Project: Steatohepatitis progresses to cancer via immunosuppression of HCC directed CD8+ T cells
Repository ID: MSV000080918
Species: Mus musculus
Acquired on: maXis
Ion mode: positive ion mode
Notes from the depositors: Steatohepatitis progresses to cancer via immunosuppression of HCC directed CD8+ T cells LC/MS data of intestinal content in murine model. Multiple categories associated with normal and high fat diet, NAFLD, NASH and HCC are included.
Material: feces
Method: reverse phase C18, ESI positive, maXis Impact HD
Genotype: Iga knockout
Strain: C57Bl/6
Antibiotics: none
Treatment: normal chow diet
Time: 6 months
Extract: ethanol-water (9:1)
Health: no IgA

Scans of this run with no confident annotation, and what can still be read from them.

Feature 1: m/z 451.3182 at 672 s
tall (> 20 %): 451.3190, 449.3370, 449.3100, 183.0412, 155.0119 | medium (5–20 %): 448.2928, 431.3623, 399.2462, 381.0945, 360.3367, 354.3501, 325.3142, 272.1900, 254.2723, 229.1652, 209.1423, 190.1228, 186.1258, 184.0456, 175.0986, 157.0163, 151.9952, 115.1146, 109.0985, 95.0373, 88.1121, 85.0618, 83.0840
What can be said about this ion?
Best ion formula, uncertain: C23H48O6P+. This scan alone may not settle the call.

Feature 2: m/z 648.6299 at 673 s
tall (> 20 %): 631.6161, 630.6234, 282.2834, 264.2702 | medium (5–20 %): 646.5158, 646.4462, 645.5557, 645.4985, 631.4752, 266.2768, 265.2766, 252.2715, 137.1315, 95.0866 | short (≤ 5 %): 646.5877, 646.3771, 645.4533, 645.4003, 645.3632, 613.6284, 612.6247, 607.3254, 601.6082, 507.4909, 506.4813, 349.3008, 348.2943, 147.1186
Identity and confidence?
Composition C42H82NO3+; not identified further. This scan alone may not settle the call.

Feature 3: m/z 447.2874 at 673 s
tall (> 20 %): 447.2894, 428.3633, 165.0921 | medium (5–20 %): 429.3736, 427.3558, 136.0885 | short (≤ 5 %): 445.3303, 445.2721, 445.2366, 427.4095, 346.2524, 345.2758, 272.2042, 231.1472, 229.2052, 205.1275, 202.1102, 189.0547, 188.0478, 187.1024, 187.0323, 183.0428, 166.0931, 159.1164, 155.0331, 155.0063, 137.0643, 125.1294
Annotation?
Low-mass fragments fit 159.1164 C12H15+. No confident formula. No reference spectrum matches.

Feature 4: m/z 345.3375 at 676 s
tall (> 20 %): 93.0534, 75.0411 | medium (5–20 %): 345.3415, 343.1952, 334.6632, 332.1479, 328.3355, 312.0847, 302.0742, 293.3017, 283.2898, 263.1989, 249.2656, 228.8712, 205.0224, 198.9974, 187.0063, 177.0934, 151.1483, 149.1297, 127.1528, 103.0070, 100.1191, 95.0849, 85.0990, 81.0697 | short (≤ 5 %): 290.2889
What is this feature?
Best ion formula, uncertain: C21H45O3+.

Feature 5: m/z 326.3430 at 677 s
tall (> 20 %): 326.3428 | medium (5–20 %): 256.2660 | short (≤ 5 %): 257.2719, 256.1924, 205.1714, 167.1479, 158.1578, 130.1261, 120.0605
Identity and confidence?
Composition C21H44NO+; not identified further. This scan alone may not settle the call.

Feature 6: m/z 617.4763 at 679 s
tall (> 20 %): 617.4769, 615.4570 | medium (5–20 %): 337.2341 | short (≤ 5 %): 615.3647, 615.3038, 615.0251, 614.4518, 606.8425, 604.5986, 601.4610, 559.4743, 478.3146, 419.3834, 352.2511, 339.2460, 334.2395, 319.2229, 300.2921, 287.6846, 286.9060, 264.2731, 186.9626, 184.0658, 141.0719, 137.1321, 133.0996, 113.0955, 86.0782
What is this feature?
Best ion formula, uncertain: C36H66NaO6+. Another ion of the same compound would help confirm this.

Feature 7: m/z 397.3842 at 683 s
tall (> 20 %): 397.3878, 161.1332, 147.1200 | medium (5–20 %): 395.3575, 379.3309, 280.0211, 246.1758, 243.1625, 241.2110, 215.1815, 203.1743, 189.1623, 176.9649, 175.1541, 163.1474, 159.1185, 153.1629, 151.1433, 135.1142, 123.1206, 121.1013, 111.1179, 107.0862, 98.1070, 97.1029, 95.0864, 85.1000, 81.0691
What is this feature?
Low-mass fragments fit 163.1474 C12H19+, 153.1629 C11H21+, 121.1013 C9H13+, 81.0691 C6H9+. No confident formula. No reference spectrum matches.

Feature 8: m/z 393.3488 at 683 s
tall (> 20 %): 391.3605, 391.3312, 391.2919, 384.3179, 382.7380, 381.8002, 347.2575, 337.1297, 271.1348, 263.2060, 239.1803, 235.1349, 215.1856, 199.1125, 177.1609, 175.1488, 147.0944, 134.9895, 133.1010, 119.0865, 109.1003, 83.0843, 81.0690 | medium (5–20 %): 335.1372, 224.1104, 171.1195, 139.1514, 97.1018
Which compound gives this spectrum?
Low-mass fragments fit 133.1010 C10H13+. No confident formula. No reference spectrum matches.

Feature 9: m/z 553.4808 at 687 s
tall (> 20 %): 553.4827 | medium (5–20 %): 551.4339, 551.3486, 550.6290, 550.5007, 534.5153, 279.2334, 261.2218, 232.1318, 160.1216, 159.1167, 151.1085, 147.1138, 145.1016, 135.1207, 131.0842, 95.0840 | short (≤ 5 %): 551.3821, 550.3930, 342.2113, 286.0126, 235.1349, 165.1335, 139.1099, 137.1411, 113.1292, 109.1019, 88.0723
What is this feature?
Low-mass fragments fit 159.1167 C12H15+, 145.1016 C11H13+. No confident formula. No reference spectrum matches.

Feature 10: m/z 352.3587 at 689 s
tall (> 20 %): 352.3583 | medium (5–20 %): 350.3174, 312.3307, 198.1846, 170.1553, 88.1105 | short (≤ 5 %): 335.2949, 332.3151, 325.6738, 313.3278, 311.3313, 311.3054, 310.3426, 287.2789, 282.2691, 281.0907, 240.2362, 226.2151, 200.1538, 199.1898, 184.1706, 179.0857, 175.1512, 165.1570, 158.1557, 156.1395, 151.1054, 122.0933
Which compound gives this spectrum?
Best ion formula, uncertain: C23H46NO+.

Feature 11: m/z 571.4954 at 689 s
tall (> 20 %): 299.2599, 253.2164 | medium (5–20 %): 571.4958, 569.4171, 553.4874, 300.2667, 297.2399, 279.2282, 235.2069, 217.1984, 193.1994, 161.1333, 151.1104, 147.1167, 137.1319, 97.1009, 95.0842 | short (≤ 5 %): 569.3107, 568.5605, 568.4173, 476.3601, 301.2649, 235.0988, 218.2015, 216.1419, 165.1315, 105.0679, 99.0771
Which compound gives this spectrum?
Best ion formula, uncertain: C34H67O6+.

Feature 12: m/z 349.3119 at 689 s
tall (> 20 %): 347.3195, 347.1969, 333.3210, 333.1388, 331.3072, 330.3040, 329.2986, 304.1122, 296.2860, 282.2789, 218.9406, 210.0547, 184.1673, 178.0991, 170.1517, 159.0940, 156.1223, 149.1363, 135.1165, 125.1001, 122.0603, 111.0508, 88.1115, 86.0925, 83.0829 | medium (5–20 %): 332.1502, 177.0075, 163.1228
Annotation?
Low-mass fragments fit 135.1165 C10H15+, 122.0603 C7H8NO+, 88.1115 C5H14N+. No confident formula. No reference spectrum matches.

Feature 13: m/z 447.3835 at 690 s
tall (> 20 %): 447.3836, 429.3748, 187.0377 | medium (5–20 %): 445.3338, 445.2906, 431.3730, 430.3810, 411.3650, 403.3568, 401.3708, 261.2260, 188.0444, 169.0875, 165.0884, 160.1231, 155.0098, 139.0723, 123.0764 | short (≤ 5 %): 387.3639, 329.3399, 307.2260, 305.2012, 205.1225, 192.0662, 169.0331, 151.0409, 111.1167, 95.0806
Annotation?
Best ion formula, uncertain: C29H51O3+.

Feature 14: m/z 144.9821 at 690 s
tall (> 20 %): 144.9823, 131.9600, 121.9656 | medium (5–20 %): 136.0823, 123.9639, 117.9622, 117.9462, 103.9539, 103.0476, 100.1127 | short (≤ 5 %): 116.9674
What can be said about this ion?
Reads as inorganic or metal-containing ion.

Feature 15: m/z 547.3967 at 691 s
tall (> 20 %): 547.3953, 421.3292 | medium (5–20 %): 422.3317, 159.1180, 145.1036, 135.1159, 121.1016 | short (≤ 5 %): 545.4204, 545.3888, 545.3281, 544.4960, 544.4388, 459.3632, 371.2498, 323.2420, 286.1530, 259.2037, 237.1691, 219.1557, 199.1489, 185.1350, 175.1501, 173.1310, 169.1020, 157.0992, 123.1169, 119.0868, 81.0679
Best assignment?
Low-mass fragments fit 135.1159 C10H15+, 123.1169 C9H15+, 121.1016 C9H13+. No confident formula. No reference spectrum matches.
